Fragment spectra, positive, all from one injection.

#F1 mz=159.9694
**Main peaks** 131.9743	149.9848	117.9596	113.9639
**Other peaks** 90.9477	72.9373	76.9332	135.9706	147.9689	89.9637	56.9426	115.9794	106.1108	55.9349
Likely inorganic or metal-containing ion. It comes off at 5.1 min.

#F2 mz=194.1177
**Main peaks** 194.1176 [C11H16NO2+ (precursor)]	135.0441 [C8H7O2+]
**Other peaks** 58.0656 [C3H8N+]	111.9686	107.0489 [C7H7O+]	129.9792
[M]+ of C11H16NO2; best candidate, uncertain: (4-carboxyphenyl)methyl-trimethylazanium, C[N+](C)(C)Cc1ccc(C(=O)O)cc1. It comes off at 5.1 min.
Chance of each structure for C11H16NO2 [M]+: (4-carboxyphenyl)methyl-trimethylazanium, C[N+](C)(C)Cc1ccc(C(=O)O)cc1 0.58; (3-carboxyphenyl)methyl-trimethylazanium, C[N+](C)(C)Cc1cccc(C(=O)O)c1 0.06; not listed 0.36

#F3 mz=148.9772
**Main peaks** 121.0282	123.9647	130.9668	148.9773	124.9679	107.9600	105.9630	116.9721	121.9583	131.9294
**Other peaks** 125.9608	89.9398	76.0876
Likely inorganic or metal-containing ion. It comes off at 5.1 min.

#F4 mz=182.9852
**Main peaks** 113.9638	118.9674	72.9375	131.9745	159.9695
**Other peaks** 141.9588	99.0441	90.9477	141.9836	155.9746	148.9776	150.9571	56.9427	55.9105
Likely inorganic or metal-containing ion. It comes off at 5.1 min.

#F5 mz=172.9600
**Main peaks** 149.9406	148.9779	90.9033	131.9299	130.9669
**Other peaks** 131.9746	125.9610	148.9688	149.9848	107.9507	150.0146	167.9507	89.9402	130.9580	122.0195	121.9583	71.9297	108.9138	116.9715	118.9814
Likely inorganic or metal-containing ion. It comes off at 5.2 min.

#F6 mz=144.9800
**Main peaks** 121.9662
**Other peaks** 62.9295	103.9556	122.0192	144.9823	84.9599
Likely inorganic or metal-containing ion. It comes off at 5.2 min.

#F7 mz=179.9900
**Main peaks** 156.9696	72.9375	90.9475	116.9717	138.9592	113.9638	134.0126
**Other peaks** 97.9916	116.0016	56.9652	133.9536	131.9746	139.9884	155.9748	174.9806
Likely inorganic or metal-containing ion. It comes off at 5.2 min.

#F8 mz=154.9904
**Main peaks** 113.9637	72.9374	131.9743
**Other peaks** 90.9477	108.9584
Likely inorganic or metal-containing ion. It comes off at 5.3 min.

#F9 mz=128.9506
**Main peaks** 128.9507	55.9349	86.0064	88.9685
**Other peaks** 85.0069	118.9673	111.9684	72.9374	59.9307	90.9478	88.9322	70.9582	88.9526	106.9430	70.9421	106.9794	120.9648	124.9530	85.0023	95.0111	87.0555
Likely inorganic or metal-containing ion. It comes off at 5.3 min.

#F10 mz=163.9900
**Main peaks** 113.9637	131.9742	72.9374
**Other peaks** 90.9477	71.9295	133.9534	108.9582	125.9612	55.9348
Likely inorganic or metal-containing ion. It comes off at 5.3 min.

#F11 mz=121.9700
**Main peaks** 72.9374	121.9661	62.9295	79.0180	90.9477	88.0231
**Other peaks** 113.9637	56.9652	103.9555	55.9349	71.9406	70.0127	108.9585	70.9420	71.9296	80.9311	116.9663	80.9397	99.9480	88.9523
Likely inorganic or metal-containing ion. It comes off at 5.3 min.

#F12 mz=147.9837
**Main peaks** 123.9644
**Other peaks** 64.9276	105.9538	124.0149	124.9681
Likely inorganic or metal-containing ion. It comes off at 5.3 min.

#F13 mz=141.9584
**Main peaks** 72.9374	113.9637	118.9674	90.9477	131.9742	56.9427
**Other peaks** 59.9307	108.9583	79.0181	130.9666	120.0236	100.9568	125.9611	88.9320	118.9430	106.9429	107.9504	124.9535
Likely inorganic or metal-containing ion. It comes off at 5.3 min.

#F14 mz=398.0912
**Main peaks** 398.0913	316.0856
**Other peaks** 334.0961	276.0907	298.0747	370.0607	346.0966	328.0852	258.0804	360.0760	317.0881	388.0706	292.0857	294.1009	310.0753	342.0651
Neutral losses: C2H4 to 370.0607. Tentative formulas, best first: C17H20NO8S+ (94% of fragment height). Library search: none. It comes off at 5.3 min.

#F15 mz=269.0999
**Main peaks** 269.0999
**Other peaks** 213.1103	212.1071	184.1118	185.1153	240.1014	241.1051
Ion formula probably C16H14NO3+. What was isolated is the M+1 isotope of that ion. It comes off at 5.4 min.

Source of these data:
Organism or sample type: Mus musculus
Acquired on: Q Exactive
Method: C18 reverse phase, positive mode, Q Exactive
Material: six standard mix (sulfamethazine, sulfamethizole, sulfachloropyridazine, amitriptyline, coumarin 314)
Run type: standard
Strain: C57BL/6N
Project: ONR Primary - Stool
Tags: GNPS, stool, sleep, metabolomics
Repository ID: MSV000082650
